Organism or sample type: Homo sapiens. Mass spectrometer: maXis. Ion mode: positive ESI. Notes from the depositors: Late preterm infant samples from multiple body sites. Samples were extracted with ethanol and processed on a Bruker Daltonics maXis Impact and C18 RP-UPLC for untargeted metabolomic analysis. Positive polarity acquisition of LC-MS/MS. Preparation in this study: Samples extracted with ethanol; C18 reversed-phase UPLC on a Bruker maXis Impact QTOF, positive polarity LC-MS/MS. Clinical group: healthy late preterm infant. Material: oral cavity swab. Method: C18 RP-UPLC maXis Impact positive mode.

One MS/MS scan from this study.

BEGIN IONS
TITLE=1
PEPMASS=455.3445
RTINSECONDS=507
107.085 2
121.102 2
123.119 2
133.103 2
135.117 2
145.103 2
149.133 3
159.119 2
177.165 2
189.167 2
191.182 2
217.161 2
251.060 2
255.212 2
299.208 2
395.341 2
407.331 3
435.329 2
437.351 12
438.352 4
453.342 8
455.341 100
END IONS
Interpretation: Small ions: 107.085 C8H11+.
